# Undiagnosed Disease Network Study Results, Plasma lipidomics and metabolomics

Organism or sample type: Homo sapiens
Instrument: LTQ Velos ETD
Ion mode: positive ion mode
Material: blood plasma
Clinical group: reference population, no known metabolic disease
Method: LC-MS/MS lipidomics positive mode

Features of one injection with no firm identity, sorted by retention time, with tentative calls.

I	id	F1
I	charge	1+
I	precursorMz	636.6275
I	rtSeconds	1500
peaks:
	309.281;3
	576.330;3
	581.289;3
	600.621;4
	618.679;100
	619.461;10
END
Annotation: Tentative composition C41H82NO3+. A better scan would help confirm this. Much of the strong signal is not assigned to this ion.

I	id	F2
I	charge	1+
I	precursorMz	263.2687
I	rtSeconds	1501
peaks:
	104.992;3
	132.138;100 <C7H18NO+>
END
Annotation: Tentative composition C14H35N2O2+.

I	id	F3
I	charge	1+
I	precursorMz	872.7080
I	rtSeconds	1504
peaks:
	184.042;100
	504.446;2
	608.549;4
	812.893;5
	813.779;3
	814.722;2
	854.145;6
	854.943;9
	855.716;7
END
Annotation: The ion is C50H99NO8P+. A better scan would help confirm this.

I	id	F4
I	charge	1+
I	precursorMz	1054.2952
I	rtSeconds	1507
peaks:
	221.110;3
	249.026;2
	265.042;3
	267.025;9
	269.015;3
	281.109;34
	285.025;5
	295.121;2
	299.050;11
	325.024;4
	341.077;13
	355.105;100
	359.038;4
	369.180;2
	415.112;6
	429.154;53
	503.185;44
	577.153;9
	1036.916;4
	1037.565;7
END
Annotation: Likely siloxane background ion. A better scan would help confirm this.

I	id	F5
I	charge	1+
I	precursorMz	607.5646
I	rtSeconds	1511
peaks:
	95.085;71 <C7H11+>
	97.101;34 <C7H13+>
	109.101;55 <C8H13+>
	111.117;16 <C8H15+>
	123.117;30 <C9H15+>
	125.132;3 <C9H17+>
	137.132;15 <C10H17+>
	151.148;6 <C11H19+>
	165.163;3
	179.180;1
	249.257;7 <C18H33+>
	267.268;20 <C18H35O+>
	439.203;9
	495.265;22
	551.327;3
	607.565;100 <C39H75O4+ precursor>
END
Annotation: C39H75O4+; most likely C39H76O5 as [M+H-H2O]+. No structure assigned. Class: Glycerolipids.

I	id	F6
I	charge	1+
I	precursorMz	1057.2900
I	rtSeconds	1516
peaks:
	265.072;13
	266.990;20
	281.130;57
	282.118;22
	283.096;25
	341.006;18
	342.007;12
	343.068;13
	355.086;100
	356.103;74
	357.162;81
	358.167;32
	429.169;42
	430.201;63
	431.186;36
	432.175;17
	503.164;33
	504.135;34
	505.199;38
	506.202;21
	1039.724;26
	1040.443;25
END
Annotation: Likely siloxane background ion. A better scan would help confirm this.

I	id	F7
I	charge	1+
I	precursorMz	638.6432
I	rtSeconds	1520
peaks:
	95.085;2
	252.268;2
	266.284;15 <C18H36N+>
	270.279;5 <C17H36NO+>
	283.263;21 <C18H35O2+>
	284.295;30 <C18H38NO+>
	302.305;7 <C18H40NO2+>
	311.294;21 <C20H39O2+>
	354.373;14 <C23H48NO+>
	368.388;2
	602.624;7 <C41H80NO+ (2 H2O lost)>
	620.633;100 <C41H82NO2+ (H2O lost)>
END
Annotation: Likely the lipid Cer 41:0;O2 (C41H83NO3, [M+H]+).

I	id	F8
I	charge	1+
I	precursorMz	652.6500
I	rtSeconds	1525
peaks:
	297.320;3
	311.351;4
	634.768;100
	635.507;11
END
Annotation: Tentative composition C42H84NO3+. The selected precursor is its M+2 isotope peak.

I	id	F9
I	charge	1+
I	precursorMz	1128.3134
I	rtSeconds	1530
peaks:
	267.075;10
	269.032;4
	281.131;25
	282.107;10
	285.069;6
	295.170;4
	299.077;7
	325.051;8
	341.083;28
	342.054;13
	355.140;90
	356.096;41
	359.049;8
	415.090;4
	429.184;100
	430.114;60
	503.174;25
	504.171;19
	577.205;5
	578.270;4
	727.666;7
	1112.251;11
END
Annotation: Likely siloxane background ion. A better scan would help confirm this.

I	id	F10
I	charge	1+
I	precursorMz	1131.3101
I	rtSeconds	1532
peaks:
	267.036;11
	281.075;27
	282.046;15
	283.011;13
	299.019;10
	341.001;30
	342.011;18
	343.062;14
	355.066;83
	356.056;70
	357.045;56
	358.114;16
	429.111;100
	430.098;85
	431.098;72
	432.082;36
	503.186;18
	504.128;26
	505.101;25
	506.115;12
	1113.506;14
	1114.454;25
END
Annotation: Likely siloxane background ion. A better scan would help confirm this.

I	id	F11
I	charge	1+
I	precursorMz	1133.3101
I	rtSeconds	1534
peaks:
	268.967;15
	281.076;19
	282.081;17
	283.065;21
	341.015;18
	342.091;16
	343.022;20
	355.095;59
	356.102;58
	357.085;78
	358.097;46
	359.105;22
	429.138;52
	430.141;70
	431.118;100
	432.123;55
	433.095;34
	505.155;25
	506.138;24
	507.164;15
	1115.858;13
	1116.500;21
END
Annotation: Likely siloxane background ion. A better scan would help confirm this.

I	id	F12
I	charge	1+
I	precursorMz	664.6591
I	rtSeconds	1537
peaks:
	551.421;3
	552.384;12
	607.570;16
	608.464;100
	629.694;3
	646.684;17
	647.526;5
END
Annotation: Tentative composition C43H86NO3+. Much of the strong signal is not assigned to this ion.

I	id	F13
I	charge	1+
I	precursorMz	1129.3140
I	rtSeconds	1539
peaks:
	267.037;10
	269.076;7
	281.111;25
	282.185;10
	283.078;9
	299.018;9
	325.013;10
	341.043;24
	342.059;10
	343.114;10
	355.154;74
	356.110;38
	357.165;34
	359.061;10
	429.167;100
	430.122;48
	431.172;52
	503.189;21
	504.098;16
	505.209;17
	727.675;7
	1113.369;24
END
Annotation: Likely siloxane background ion. A better scan would help confirm this.

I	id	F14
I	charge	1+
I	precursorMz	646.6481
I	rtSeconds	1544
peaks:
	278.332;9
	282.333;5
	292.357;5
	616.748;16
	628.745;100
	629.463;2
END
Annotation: Likely inorganic or metal-containing ion.

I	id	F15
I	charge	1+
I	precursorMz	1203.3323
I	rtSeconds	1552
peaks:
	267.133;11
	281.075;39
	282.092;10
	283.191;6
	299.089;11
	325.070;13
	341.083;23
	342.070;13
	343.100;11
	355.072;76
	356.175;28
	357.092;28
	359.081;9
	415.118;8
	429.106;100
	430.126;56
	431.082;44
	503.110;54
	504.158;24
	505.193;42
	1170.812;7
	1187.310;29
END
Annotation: Likely siloxane background ion. A better scan would help confirm this.

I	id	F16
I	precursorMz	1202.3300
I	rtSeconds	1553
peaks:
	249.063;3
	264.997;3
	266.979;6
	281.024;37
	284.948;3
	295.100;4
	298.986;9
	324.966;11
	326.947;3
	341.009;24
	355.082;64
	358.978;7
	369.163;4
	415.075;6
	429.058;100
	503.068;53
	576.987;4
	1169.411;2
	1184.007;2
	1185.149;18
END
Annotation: Likely siloxane background ion. A better scan would help confirm this.

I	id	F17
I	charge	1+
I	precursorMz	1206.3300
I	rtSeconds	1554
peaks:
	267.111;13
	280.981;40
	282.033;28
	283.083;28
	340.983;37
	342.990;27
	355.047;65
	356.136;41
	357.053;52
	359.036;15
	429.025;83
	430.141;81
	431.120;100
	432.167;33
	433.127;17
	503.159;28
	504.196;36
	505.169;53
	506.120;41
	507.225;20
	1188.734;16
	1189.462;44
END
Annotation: Likely siloxane background ion. A better scan would help confirm this.

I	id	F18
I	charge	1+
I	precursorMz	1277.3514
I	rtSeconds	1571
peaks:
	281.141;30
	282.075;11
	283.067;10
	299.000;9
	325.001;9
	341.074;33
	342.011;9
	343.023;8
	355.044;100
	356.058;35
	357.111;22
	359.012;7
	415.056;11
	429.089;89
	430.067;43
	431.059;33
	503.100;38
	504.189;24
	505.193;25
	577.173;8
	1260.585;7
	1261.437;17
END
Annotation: Likely siloxane background ion. A better scan would help confirm this.

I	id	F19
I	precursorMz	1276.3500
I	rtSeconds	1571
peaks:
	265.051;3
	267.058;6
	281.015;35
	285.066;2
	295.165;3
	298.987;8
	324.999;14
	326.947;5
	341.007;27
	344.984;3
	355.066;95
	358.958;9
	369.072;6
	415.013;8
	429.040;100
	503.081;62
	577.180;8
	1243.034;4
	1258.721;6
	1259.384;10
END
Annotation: Likely siloxane background ion. A better scan would help confirm this.

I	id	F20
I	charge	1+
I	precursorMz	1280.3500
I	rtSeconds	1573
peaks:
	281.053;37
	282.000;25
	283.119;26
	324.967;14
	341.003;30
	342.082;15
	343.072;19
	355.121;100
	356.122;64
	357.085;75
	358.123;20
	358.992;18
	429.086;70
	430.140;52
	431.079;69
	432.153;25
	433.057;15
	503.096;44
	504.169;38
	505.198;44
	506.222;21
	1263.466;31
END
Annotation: Likely siloxane background ion. A better scan would help confirm this.

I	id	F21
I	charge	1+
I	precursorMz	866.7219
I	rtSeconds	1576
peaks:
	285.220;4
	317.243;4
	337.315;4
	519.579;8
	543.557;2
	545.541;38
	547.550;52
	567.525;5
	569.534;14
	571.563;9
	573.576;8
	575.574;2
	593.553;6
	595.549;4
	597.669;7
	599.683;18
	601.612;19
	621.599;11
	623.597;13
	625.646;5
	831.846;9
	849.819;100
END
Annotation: Tentative composition C55H96NO6+.

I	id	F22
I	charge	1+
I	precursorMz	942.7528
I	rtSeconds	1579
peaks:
	267.208;3
	269.315;3
	285.176;3
	293.284;3
	311.276;13
	317.253;4
	337.290;9
	339.285;13
	595.529;9 <C37H71O5+>
	597.562;92 <C41H73O2+>
	599.590;8
	621.567;74
	623.573;92 <C43H75O2+>
	625.583;4
	643.565;10 <C42H75O4+>
	645.598;10 <C46H77O+>
	647.603;16
	649.617;11 <C45H79NO+•>
	671.566;8
	907.885;7
	924.053;4
	925.790;100
END
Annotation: Tentative composition C61H100NO6+.
